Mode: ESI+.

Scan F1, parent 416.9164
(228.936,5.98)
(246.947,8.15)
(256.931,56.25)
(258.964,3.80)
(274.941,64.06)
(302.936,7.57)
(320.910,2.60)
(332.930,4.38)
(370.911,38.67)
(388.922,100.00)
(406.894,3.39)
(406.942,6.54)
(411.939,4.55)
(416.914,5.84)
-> Reads as inorganic or metal-containing ion. RT 35 s.

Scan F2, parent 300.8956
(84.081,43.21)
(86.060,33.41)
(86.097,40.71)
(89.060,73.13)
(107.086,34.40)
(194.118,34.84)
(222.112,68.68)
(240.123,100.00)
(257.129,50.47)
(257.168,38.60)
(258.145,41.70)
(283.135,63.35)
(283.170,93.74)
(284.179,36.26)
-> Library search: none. No formula scored well. By mass alone: 89.060 C4H9O2+, 86.097 C5H12N+, 86.060 C4H8NO+, 84.081 C5H10N+. Commonly read as 89.060 (polyethylene glycol unit), 86.097 (leucine or isoleucine immonium), 84.081 (lysine or pipecolate immonium), though other structures fit. RT 39 s.

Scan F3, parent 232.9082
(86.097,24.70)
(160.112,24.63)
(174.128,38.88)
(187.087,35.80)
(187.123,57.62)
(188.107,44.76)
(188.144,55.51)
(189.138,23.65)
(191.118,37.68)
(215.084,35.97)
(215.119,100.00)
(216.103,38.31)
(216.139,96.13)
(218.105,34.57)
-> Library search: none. No formula scored well. RT 39 s.

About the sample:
Source given for the study: Ocean Environmental Samples
Mass spectrometer: Q Exactive
Method: Q Exactive
Data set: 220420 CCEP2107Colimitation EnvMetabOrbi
